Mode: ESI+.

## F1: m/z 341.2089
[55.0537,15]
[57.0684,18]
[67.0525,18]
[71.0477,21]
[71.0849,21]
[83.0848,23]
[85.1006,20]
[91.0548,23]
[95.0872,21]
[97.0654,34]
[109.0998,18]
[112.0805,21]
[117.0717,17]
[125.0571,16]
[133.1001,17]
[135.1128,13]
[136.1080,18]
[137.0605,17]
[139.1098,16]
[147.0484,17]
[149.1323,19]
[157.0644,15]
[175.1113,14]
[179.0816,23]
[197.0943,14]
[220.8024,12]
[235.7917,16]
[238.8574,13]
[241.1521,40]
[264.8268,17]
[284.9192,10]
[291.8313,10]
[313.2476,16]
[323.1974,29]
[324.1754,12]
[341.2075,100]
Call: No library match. No formula scored well. Mass differences fit H2O to 323.1974. Fragments with one fitting formula: 149.1323 C11H17+, 137.0605 C8H9O2+, 97.0654 C6H9O+, 91.0548 C7H7+, 85.1006 C6H13+, 83.0848 C6H11+, 71.0849 C5H11+, 55.0537 C4H7+.

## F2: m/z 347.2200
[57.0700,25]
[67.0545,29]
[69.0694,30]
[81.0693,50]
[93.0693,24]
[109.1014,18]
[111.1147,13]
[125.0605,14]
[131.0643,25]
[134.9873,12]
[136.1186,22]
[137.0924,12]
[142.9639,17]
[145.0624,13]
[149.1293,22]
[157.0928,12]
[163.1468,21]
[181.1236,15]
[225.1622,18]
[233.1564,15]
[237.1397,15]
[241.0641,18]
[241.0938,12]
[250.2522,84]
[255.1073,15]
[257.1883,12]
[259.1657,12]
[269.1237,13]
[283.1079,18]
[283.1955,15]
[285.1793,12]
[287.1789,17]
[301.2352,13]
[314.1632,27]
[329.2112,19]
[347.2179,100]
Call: Tentative composition C21H31O4+. The call may need more than this one scan. Some main peaks are unassigned, so the spectrum may be mixed.

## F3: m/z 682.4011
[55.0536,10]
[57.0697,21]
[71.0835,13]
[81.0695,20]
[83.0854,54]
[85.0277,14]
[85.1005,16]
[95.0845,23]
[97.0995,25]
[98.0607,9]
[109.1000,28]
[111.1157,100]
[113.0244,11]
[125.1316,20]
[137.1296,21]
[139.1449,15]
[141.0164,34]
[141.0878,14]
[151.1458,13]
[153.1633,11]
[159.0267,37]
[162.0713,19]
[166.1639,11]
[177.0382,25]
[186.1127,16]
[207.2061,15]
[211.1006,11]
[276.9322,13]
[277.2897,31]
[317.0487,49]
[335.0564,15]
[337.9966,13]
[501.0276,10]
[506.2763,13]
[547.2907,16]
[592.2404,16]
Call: C32H60NO14+; most likely C32H56O14 as [M+NH4]+. No structure assigned.
Peak formulas, by exact mass: 55.0536 C4H7+ | 57.0697 C4H9+ | 81.0695 C6H9+ | 83.0854 C6H11+ | 85.0277 C4H5O2+ | 85.1005 C6H13+ | 95.0845 C7H11+ | 109.1000 C8H13+ | 111.1157 C8H15+ | 125.1316 C9H17+ | 153.1633 C11H21+ | 177.0382 C6H9O6+ | 186.1127 C9H16NO3+ | 277.2897 C20H37+ | 317.0487 C12H13O10+ | 506.2763 C20H44NO13+ (C12H16O lost) | 547.2907 C23H47O14+ (C9H13N lost)

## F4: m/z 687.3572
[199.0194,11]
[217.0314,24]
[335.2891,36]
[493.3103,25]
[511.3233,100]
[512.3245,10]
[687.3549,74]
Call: C32H56NaO14+; most likely C32H56O14 as [M+Na]+. No structure assigned.
Peak formulas, by exact mass: 199.0194 C6H8NaO6+ | 217.0314 C6H10NaO7+ | 335.2891 C20H40NaO2+ | 493.3103 C26H46NaO7+ (C6H10O7 lost) | 511.3233 C26H48NaO8+ (C6H8O6 lost) | 687.3549 precursor

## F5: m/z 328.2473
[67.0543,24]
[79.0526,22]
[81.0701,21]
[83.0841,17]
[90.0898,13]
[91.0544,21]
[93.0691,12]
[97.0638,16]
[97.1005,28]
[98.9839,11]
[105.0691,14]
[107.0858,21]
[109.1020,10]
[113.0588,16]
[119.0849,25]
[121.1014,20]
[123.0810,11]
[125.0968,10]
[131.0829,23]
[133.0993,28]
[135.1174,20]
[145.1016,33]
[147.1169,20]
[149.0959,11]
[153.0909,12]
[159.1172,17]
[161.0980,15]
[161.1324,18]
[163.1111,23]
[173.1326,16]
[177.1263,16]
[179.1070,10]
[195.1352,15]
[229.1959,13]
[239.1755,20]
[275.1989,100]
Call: C18H34NO4+; most likely C18H30O4 as [M+NH4]+. No structure assigned.
Peak formulas, by exact mass: 67.0543 C5H7+ | 81.0701 C6H9+ | 83.0841 C6H11+ | 91.0544 C7H7+ | 93.0691 C7H9+ | 97.0638 C6H9O+ | 97.1005 C7H13+ | 105.0691 C8H9+ | 107.0858 C8H11+ | 109.1020 C8H13+ | 113.0588 C6H9O2+ | 119.0849 C9H11+ | 121.1014 C9H13+ | 123.0810 C8H11O+ | 125.0968 C8H13O+ | 135.1174 C10H15+ (C8H19NO4 lost) | 145.1016 C11H13+ (C7H21NO4 lost) | 147.1169 C11H15+ (C7H19NO4 lost) | 149.0959 C10H13O+ (C8H21NO3 lost) | 153.0909 C9H13O2+ (C9H21NO2 lost) | 159.1172 C12H15+ (C6H19NO4 lost) | 161.1324 C12H17+ (C6H17NO4 lost) | 163.1111 C11H15O+ (C7H19NO3 lost) | 173.1326 C13H17+ (C5H17NO4 lost) | 177.1263 C12H17O+ (C6H17NO3 lost) | 179.1070 C11H15O2+ (C7H19NO2 lost) | 229.1959 C17H25+ (CH9NO4 lost) | 275.1989 C18H27O2+ (2 H2O + NH3 lost)

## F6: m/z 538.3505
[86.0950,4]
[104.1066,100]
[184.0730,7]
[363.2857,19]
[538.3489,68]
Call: Likely the lipid LPC 18:1;O (C26H52NO8P, [M+H]+).
Peak formulas, by exact mass: 86.0950 C5H12N+ | 104.1066 C5H14NO+ | 184.0730 C5H15NO4P+ | 363.2857 C23H39O3+ (C3H14NO5P lost) | 538.3489 precursor

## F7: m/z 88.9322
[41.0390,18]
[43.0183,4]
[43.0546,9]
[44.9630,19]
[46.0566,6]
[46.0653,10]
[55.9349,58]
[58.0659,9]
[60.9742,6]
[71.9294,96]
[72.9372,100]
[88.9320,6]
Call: Reads as inorganic or metal-containing ion.

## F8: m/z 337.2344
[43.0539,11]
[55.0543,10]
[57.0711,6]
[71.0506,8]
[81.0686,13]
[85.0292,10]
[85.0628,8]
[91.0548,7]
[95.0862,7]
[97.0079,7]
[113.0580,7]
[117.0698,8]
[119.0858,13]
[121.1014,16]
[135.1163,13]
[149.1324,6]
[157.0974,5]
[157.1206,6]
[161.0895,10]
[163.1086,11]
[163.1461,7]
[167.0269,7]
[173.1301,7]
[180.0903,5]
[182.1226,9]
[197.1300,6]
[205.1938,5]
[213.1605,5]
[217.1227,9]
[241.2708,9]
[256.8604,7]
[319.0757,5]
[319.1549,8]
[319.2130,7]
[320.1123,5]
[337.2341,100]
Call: Tentative composition C20H33O4+. The call may need more than this one scan.

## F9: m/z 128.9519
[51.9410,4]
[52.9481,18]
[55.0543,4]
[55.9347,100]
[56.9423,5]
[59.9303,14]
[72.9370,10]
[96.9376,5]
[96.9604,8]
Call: Reads as inorganic or metal-containing ion.

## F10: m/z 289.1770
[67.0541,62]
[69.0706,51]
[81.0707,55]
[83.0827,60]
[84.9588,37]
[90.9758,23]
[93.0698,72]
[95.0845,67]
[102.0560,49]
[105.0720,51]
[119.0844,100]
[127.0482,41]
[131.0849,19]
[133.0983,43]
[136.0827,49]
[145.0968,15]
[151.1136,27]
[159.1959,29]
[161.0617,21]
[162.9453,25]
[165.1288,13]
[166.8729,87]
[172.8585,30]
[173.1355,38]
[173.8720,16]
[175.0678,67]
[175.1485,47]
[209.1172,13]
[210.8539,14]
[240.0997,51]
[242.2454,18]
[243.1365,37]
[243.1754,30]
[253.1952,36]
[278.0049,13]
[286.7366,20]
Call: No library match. No formula scored well. Fragments with one fitting formula: 131.0849 C10H11+, 102.0560 C4H8NO2+, 93.0698 C7H9+, 81.0707 C6H9+, 69.0706 C5H9+, 67.0541 C5H7+.

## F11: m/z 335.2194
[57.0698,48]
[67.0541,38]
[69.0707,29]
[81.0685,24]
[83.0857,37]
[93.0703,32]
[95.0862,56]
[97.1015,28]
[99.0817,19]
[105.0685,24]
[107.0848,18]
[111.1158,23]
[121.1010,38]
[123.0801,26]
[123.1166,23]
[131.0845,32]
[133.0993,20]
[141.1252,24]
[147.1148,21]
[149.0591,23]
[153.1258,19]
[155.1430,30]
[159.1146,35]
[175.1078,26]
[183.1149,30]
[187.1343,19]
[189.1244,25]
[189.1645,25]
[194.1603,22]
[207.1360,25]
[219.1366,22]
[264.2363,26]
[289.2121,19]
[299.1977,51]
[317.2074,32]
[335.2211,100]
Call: Tentative composition C20H31O4+. This scan alone may not settle the call.
Peak formulas, by exact mass: 57.0698 C4H9+ | 67.0541 C5H7+ | 69.0707 C5H9+ | 81.0685 C6H9+ | 83.0857 C6H11+ | 93.0703 C7H9+ | 95.0862 C7H11+ | 97.1015 C7H13+ | 105.0685 C8H9+ | 107.0848 C8H11+ | 111.1158 C8H15+ | 121.1010 C9H13+ | 123.0801 C8H11O+ | 123.1166 C9H15+ | 131.0845 C10H11+ | 149.0591 C9H9O2+ (C11H22O2 lost) | 153.1258 C10H17O+ (C10H14O3 lost) | 155.1430 C10H19O+ (C10H12O3 lost) | 189.1645 C14H21+ (C6H10O4 lost) | 207.1360 C13H19O2+ (C7H12O2 lost) | 219.1366 C14H19O2+ (C6H12O2 lost) | 299.1977 C20H27O2+ (2 H2O lost) | 335.2211 precursor

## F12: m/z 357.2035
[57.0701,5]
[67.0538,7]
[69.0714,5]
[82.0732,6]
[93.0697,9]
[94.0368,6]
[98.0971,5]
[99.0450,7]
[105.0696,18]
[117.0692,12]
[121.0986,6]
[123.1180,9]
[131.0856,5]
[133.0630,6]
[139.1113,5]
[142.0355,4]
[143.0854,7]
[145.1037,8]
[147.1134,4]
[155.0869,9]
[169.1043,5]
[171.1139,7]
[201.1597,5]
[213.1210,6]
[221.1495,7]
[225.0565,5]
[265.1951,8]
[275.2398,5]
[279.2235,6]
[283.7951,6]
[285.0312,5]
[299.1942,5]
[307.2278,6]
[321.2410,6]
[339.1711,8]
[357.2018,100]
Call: Tentative composition C20H30NaO4+.

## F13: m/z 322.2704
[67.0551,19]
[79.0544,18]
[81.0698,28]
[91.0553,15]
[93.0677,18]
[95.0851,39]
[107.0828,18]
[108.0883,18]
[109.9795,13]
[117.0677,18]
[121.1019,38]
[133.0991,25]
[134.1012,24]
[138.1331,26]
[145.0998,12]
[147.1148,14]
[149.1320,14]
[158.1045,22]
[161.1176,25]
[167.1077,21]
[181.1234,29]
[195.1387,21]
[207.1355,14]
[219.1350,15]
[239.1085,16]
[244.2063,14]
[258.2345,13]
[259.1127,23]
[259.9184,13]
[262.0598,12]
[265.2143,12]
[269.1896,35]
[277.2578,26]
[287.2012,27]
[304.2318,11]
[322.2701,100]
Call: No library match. No formula scored well. Fragments with one fitting formula: 161.1176 C8H17O3+, 121.1019 C9H13+, 95.0851 C7H11+, 91.0553 C7H7+, 81.0698 C6H9+, 79.0544 C6H7+, 67.0551 C5H7+.

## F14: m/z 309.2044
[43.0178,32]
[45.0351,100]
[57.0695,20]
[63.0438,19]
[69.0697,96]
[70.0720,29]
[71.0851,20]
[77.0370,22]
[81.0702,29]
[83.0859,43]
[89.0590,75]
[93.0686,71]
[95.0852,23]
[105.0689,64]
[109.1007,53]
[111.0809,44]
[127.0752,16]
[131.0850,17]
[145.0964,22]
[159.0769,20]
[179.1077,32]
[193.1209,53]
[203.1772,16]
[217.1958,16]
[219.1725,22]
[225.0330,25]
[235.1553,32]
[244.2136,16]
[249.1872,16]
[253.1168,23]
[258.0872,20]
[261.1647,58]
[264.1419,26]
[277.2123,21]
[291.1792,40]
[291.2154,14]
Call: Tentative composition C18H29O4+. The call may need more than this one scan.
Peak formulas, by exact mass: 43.0178 C2H3O+ | 57.0695 C4H9+ | 63.0438 C2H7O2+ | 69.0697 C5H9+ | 71.0851 C5H11+ | 81.0702 C6H9+ | 83.0859 C6H11+ | 93.0686 C7H9+ | 95.0852 C7H11+ | 105.0689 C8H9+ | 109.1007 C8H13+ | 111.0809 C7H11O+ (C11H18O3 lost) | 127.0752 C7H11O2+ (C11H18O2 lost) | 131.0850 C10H11+ (C8H18O4 lost) | 193.1209 C12H17O2+ (C6H12O2 lost) | 217.1958 C16H25+ (C2H4O4 lost) | 219.1725 C15H23O+ (C3H6O3 lost)

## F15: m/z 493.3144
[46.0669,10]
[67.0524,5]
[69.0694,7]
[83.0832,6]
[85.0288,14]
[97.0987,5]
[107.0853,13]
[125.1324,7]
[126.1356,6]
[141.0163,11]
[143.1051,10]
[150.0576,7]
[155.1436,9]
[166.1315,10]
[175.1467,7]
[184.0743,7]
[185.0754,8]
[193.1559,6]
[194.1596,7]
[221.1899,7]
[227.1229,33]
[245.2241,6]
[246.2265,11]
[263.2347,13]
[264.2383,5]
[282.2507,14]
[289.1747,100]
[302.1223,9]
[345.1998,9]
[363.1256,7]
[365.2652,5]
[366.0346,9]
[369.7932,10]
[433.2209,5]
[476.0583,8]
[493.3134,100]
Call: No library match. No formula scored well. Fragments with one fitting formula: 155.1436 C10H19O+, 125.1324 C9H17+, 107.0853 C8H11+, 85.0288 C4H5O2+, 69.0694 C5H9+.

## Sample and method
Sample origin: Homo sapiens
Acquired on: 6545 Q-TOF LC/MS
Data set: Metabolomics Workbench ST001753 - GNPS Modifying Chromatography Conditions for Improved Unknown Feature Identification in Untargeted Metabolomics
